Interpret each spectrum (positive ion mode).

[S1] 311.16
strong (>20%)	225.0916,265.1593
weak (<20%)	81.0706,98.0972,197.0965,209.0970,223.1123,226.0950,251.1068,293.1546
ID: Fragments with one fitting formula: 98.0972 C6H12N+. No formula scored well. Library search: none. Retention time: 4.1 min.

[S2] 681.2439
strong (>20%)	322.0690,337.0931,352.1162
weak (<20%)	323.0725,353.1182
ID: No formula scored well. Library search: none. Retention time: 4.2 min.

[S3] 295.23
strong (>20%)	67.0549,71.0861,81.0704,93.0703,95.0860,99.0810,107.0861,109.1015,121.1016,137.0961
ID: Fragments with one fitting formula: 95.0860 C7H11+, 93.0703 C7H9+, 81.0704 C6H9+, 71.0861 C5H11+, 67.0549 C5H7+. No formula scored well. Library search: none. Retention time: 4.2 min.

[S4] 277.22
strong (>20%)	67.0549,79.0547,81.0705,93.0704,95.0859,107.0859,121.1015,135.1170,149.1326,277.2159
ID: Fragments with one fitting formula: 67.0549 C5H7+. No formula scored well. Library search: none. Retention time: 4.2 min.

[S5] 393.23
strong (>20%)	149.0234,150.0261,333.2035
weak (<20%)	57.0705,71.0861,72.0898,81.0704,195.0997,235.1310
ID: Fragments with one fitting formula: 81.0704 C6H9+, 71.0861 C5H11+, 57.0705 C4H9+. No formula scored well. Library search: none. Retention time: 4.2 min.

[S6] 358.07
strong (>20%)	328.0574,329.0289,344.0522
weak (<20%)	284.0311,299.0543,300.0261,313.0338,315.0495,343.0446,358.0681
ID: Reads as iron adduct ion (FeC14H22O7+). Retention time: 4.2 min.

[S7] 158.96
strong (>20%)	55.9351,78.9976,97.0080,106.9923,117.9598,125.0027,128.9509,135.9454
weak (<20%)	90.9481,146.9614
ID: Reads as calcium adduct ion (CaC4H2NO2Na+). Retention time: 4.3 min.

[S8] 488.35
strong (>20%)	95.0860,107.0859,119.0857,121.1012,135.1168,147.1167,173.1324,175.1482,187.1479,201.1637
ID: Fragments with one fitting formula: 173.1324 C13H17+, 147.1167 C11H15+, 135.1168 C10H15+, 121.1012 C9H13+, 119.0857 C9H11+, 107.0859 C8H11+, 95.0860 C7H11+. No formula scored well. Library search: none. Retention time: 4.3 min.

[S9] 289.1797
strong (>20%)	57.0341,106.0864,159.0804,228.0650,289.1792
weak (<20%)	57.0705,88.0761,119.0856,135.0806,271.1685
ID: Fragments with one fitting formula: 135.0806 C9H11O+, 119.0856 C9H11+, 88.0761 C4H10NO+, 57.0705 C4H9+, 57.0341 C3H5O+. No formula scored well. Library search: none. Retention time: 4.3 min.

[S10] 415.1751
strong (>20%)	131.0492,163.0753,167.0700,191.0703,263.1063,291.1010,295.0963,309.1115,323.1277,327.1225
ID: No formula scored well. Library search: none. Retention time: 4.3 min.

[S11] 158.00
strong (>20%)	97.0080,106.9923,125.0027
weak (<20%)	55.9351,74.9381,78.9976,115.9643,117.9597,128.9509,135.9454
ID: Reads as inorganic or metal-containing ion. This scan alone may not settle the call. Retention time: 4.3 min.

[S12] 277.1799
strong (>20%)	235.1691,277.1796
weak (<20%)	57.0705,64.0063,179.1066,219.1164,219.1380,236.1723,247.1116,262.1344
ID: Fragments with one fitting formula: 57.0705 C4H9+. No formula scored well. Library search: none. Retention time: 4.4 min.

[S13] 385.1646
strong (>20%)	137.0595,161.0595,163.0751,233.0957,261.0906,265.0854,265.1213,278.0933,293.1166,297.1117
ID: No formula scored well. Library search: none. Retention time: 4.4 min.

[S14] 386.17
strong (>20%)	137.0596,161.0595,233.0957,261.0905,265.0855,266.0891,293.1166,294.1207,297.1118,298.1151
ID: Reads as metal adduct ion. Retention time: 4.4 min.

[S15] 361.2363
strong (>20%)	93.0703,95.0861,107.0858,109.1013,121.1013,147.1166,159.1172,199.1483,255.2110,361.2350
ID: Fragments with one fitting formula: 159.1172 C12H15+, 147.1166 C11H15+, 121.1013 C9H13+, 109.1013 C8H13+, 107.0858 C8H11+, 95.0861 C7H11+, 93.0703 C7H9+. No formula scored well. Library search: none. Retention time: 4.5 min.

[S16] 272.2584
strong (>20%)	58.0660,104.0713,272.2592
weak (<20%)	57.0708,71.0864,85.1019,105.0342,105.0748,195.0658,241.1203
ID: Fragments with one fitting formula: 104.0713 C4H10NO2+, 85.1019 C6H13+. No formula scored well. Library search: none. Retention time: 4.5 min.

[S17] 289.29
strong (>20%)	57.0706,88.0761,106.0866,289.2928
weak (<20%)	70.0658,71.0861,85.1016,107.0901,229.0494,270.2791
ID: Fragments with one fitting formula: 88.0761 C4H10NO+, 85.1016 C6H13+, 71.0861 C5H11+, 70.0658 C4H8N+, 57.0706 C4H9+. No formula scored well. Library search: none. Retention time: 4.5 min.

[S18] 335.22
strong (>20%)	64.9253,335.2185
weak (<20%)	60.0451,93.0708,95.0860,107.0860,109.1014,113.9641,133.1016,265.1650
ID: Fragments with one fitting formula: 133.1016 C10H13+, 109.1014 C8H13+, 107.0860 C8H11+, 95.0860 C7H11+, 60.0451 C2H6NO+. No formula scored well. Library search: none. Retention time: 4.5 min.

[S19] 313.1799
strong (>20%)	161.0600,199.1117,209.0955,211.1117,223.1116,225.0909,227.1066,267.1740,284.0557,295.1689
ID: No formula scored well. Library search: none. Retention time: 4.6 min.

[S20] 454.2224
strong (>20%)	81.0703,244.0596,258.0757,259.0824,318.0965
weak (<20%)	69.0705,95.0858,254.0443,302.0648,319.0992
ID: Fragments with one fitting formula: 95.0858 C7H11+, 81.0703 C6H9+, 69.0705 C5H9+. No formula scored well. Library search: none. Retention time: 4.6 min.

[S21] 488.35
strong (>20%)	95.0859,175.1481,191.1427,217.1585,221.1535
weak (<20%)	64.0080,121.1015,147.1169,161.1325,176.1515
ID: Fragments with one fitting formula: 161.1325 C12H17+, 147.1169 C11H15+, 121.1015 C9H13+, 95.0859 C7H11+. No formula scored well. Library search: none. Retention time: 4.7 min.

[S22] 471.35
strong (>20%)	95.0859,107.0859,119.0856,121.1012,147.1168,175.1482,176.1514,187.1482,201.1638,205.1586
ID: Fragments with one fitting formula: 147.1168 C11H15+, 121.1012 C9H13+, 119.0856 C9H11+, 107.0859 C8H11+, 95.0859 C7H11+. No formula scored well. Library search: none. Retention time: 4.7 min.

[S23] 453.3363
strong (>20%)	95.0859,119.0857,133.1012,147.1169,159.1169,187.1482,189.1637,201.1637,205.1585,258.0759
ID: Fragments with one fitting formula: 159.1169 C12H15+, 147.1169 C11H15+, 133.1012 C10H13+, 119.0857 C9H11+, 95.0859 C7H11+. No formula scored well. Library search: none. Retention time: 4.7 min.

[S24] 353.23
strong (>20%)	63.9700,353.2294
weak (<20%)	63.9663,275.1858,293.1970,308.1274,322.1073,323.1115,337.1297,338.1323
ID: No formula scored well. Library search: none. Retention time: 4.7 min.

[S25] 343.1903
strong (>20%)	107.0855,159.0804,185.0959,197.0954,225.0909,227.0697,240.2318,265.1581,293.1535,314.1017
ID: Fragments with one fitting formula: 107.0855 C8H11+. No formula scored well. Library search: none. Retention time: 4.7 min.

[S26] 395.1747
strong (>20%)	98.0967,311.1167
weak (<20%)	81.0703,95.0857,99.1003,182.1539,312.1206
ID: Fragments with one fitting formula: 98.0967 C6H12N+. No formula scored well. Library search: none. Retention time: 4.7 min.

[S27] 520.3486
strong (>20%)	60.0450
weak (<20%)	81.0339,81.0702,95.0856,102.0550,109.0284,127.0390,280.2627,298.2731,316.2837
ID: Fragments with one fitting formula: 127.0390 C6H7O3+, 109.0284 C6H5O2+, 102.0550 C4H8NO2+, 95.0856 C7H11+, 81.0702 C6H9+, 81.0339 C5H5O+, 60.0450 C2H6NO+. No formula scored well. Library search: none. Retention time: 4.8 min.

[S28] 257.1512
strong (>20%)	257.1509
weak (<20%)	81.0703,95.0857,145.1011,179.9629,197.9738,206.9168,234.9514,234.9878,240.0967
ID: Fragments with one fitting formula: 145.1011 C11H13+, 95.0857 C7H11+, 81.0703 C6H9+. No formula scored well. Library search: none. Retention time: 4.8 min.

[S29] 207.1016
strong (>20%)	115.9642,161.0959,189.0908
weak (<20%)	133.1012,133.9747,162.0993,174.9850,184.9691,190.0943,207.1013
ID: No formula scored well. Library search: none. Retention time: 4.8 min.

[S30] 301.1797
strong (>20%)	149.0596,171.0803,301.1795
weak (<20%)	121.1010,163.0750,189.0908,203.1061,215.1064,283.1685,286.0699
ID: Fragments with one fitting formula: 121.1010 C9H13+. No formula scored well. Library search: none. Retention time: 4.8 min.

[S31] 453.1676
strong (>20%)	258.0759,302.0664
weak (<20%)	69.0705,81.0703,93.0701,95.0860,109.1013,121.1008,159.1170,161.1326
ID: Fragments with one fitting formula: 161.1326 C12H17+, 159.1170 C12H15+, 121.1008 C9H13+, 69.0705 C5H9+. No formula scored well. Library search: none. Retention time: 4.8 min.

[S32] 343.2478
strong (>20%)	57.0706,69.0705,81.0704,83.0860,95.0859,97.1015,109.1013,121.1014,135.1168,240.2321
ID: Fragments with one fitting formula: 135.1168 C10H15+, 121.1014 C9H13+, 109.1013 C8H13+, 97.1015 C7H13+, 95.0859 C7H11+, 83.0860 C6H11+, 81.0704 C6H9+, 69.0705 C5H9+, 57.0706 C4H9+. No formula scored well. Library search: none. Retention time: 4.8 min.

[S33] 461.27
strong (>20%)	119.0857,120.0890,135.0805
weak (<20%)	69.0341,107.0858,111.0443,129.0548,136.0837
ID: Fragments with one fitting formula: 135.0805 C9H11O+, 119.0857 C9H11+, 107.0858 C8H11+, 69.0341 C4H5O+. No formula scored well. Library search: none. Retention time: 4.8 min.

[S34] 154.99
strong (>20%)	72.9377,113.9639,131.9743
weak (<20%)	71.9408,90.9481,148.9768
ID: Reads as inorganic or metal-containing ion. Retention time: 4.9 min.

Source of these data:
Organism or sample type: Euphorbiaceae
Mass spectrometer: Q-Exactive Plus
Preparation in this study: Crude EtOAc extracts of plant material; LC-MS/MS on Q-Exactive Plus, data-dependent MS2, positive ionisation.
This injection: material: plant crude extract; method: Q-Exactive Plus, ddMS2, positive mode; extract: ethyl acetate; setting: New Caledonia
Dataset: New Caledonian Euphorbiaceae part2
Repository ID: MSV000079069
